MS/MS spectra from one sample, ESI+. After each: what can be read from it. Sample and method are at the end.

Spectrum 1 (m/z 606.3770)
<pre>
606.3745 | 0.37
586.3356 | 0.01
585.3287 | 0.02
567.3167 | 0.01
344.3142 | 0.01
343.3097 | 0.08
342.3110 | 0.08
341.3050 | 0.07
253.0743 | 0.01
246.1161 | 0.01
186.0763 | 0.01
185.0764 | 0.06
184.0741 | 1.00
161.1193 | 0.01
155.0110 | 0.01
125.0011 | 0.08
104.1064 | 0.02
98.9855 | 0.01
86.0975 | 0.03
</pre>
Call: Assigned ions: 341.3050 C21H41O3+, 184.0741 C5H15NO4P+, 125.0011 C2H6O4P+. Tentatively the lipid PC 22:2;O (C30H56NO9P, [M+H]+). Retention time: 538 s.

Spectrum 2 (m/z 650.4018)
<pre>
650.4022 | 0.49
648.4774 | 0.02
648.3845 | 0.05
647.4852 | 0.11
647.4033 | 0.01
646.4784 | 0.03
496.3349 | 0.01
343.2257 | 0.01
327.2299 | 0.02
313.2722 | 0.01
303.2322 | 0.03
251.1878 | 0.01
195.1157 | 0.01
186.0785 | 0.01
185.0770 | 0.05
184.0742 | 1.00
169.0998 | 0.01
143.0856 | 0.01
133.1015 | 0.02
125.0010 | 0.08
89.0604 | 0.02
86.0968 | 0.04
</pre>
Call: Fragments: 184.0742 C5H15NO4P+, 125.0010 C2H6O4P+. Probably PC 24:2;O2, C32H61NO10P, as [M]+. Retention time: 523 s.

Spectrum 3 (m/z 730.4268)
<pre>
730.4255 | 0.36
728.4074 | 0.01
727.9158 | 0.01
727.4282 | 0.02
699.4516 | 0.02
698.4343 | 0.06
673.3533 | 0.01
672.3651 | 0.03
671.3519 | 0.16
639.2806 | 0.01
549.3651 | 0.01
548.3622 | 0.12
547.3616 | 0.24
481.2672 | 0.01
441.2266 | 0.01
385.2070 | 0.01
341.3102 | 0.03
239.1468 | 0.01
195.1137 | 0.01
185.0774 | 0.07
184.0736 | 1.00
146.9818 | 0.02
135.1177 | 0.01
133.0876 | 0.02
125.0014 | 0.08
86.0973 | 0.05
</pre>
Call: Best ion formula, uncertain: C35H66NNaO11P+. Class: Glycerophospholipids. Retention time: 539 s.

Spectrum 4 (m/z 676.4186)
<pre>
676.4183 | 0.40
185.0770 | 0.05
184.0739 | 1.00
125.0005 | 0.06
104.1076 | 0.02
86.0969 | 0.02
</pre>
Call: Main product ions: 184.0739 C5H15NO4P+, 125.0005 C2H6O4P+. Probably PC 26:3;O2, C34H62NO10P, as [M+H]+. Retention time: 535 s.

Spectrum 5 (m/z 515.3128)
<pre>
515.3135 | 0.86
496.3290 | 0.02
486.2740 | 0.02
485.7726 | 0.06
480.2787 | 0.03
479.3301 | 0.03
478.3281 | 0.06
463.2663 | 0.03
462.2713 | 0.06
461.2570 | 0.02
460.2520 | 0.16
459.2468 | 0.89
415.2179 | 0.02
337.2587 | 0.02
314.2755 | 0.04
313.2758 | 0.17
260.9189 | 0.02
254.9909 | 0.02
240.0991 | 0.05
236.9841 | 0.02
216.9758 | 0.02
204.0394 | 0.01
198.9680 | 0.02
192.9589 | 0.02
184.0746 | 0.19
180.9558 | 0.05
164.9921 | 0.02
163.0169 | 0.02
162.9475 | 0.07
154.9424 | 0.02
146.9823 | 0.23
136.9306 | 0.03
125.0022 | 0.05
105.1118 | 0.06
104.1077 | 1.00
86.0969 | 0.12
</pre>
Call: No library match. No confident formula. By mass alone: 104.1077 C5H14NO+, 86.0969 C5H12N+. Retention time: 505 s.

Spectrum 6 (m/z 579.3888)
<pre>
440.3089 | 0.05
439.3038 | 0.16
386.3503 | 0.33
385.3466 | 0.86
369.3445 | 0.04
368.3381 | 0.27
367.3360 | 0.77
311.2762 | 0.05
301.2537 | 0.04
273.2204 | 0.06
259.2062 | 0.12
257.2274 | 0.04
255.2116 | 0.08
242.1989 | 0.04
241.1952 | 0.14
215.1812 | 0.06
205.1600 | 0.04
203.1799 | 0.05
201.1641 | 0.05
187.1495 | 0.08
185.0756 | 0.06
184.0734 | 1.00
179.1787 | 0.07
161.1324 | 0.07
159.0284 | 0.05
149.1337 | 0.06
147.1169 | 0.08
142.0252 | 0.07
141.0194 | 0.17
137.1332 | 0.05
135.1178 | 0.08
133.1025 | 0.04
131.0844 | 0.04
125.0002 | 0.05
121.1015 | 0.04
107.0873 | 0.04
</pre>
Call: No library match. No confident formula. By mass alone: 147.1169 C11H15+, 141.0194 C6H5O4+, 135.1178 C10H15+. Retention time: 522 s.

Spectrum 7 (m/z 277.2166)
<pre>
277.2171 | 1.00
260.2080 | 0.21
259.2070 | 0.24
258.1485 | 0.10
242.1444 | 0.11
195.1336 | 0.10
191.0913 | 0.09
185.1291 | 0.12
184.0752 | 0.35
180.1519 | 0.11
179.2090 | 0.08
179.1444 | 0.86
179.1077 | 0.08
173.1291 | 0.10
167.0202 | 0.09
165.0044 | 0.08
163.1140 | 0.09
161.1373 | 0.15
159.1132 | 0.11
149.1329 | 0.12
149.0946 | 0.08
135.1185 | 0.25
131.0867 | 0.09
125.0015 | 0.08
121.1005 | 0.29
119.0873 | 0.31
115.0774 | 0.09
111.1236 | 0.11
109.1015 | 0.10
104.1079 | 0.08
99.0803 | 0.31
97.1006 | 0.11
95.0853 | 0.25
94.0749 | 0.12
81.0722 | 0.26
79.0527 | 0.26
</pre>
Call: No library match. No confident formula. Mass differences fit H2O to 259.2070. By mass alone: 149.1329 C11H17+, 109.1015 C8H13+, 95.0853 C7H11+. Retention time: 518 s.

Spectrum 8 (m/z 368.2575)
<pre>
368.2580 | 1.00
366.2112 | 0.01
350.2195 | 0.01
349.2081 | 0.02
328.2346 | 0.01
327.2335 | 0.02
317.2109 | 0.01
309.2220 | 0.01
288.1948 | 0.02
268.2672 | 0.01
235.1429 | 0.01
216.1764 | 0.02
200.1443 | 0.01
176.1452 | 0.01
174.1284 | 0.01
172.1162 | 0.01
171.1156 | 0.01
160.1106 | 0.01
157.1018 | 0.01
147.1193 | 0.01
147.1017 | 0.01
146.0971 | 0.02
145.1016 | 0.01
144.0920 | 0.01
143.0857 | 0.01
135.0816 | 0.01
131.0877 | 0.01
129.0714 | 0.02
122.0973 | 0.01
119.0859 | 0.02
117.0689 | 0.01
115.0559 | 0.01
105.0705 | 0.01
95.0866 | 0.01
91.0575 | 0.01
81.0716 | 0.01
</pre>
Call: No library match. No confident formula. By mass alone: 174.1284 C12H16N+, 146.0971 C10H12N+, 119.0859 C9H11+. Retention time: 522 s.

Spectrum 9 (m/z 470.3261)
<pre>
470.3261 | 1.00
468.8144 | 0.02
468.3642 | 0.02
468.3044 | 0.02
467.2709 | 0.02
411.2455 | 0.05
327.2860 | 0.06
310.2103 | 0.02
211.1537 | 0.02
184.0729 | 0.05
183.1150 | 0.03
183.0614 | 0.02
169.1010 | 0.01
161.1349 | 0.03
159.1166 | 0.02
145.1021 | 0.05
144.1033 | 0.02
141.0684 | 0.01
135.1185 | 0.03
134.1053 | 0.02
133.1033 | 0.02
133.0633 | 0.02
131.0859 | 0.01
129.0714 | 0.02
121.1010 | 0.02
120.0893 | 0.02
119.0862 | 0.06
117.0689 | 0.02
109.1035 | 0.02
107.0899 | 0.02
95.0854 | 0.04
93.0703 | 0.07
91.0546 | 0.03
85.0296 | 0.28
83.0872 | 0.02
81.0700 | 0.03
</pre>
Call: Assigned ions: 93.0703 C7H9+, 85.0296 C4H5O2+. Best ion formula, uncertain: C29H44NO4+. Retention time: 514 s.

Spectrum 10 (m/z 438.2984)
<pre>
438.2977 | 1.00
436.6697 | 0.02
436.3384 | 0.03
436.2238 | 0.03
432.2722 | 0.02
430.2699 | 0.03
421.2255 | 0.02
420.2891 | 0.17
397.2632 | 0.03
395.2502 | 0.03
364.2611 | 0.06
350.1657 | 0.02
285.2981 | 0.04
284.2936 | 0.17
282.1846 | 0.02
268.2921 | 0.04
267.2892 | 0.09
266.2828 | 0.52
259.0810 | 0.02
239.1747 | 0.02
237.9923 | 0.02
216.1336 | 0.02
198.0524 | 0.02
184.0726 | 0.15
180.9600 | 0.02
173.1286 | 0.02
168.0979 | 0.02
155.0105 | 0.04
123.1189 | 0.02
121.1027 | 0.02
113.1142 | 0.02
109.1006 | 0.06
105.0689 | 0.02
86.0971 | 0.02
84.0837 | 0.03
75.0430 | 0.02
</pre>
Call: Peaks explained: 420.2891 C21H43NO5P+, 364.2611 C18H39NO4P+, 155.0105 C3H8O5P+, 86.0971 C5H12N+. Composition C21H45NO6P+; not identified further. Retention time: 512 s.

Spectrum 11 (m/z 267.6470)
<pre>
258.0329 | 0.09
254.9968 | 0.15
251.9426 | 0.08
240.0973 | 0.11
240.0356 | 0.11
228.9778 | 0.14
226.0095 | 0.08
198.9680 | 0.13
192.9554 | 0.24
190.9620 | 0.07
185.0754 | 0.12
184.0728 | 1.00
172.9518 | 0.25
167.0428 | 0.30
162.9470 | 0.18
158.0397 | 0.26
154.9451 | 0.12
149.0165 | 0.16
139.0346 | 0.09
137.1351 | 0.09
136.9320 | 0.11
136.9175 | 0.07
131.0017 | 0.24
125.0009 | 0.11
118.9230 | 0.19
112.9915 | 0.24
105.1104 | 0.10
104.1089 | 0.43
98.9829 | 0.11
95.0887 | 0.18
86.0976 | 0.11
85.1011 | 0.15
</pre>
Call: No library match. No confident formula. Retention time: 502 s.

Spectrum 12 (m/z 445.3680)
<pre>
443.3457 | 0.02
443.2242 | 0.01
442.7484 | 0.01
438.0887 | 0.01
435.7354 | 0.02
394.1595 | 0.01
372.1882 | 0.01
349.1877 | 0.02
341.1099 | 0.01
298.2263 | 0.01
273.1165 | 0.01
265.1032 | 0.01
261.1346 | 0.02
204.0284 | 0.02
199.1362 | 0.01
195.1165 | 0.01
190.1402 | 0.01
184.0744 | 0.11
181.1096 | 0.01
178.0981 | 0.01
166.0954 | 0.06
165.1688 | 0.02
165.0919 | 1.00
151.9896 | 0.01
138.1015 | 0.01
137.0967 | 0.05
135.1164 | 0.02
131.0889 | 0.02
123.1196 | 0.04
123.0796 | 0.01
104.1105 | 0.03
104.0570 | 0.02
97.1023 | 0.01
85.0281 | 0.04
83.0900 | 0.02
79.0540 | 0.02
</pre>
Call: Best ion formula, uncertain: C29H49O3+. This scan alone may not settle the call. Retention time: 509 s.

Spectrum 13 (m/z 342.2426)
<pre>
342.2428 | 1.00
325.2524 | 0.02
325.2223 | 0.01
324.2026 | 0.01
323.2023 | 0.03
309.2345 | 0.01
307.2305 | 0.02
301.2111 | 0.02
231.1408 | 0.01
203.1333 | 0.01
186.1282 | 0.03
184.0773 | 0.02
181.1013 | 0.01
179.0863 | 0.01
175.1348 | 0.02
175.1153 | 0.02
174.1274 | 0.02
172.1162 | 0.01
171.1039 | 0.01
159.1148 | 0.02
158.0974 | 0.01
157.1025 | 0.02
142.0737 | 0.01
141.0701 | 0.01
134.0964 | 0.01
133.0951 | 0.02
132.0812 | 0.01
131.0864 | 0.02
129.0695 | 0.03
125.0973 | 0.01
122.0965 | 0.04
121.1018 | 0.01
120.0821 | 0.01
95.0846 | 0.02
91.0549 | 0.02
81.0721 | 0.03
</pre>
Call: Peaks explained: 186.1282 C13H16N+, 184.0773 C12H10NO+, 131.0864 C10H11+, 129.0695 C10H9+, 122.0965 C8H12N+, 91.0549 C7H7+. Composition C22H32NO2+; not identified further. Retention time: 499 s.

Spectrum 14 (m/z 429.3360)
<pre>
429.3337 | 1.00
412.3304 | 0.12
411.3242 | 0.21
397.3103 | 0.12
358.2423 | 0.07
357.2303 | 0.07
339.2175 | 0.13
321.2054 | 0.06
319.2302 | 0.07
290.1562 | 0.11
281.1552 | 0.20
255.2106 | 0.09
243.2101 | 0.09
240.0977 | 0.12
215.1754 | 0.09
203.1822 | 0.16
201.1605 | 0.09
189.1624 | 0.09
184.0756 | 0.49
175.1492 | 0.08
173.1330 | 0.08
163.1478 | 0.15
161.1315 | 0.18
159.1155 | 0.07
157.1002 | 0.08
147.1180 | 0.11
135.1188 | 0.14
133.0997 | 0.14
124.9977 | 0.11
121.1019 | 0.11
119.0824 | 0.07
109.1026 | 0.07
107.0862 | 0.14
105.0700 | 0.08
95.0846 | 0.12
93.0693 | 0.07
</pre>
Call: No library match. No confident formula. Mass differences fit CH4O to 397.3103. By mass alone: 147.1180 C11H15+, 121.1019 C9H13+, 107.0862 C8H11+. Retention time: 507 s.

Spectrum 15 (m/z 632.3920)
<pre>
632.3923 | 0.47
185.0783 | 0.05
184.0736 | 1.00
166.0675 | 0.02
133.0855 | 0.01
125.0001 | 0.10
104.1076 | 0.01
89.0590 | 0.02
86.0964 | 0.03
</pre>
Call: Assigned ions: 184.0736 C5H15NO4P+, 125.0001 C2H6O4P+. Tentatively the lipid PC 24:3;O (C32H58NO9P, [M+H]+). Retention time: 549 s.

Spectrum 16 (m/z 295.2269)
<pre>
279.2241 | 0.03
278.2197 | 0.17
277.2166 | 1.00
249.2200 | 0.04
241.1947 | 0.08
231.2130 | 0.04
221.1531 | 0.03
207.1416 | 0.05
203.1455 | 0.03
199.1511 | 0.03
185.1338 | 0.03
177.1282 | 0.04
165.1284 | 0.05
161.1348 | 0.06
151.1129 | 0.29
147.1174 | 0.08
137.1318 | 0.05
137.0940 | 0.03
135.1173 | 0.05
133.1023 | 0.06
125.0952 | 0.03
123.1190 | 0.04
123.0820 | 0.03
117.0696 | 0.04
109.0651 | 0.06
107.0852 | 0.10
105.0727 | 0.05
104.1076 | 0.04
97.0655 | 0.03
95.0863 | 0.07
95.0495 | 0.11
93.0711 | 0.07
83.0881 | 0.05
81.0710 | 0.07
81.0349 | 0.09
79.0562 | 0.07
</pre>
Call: Peaks explained: 277.2166 C18H29O2+, 151.1129 C10H15O+, 95.0495 C6H7O+. Likely formula C18H30O3 ([M+H]+, ion C18H31O3+). Class: Fatty Acyls. Retention time: 530 s.

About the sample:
Species: Mus musculus
Instrument: maXis 4G
Preparation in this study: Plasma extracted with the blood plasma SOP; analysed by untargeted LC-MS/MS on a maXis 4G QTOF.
Run details: group: germ-free mouse
Study: Nobel twin study blood plasma
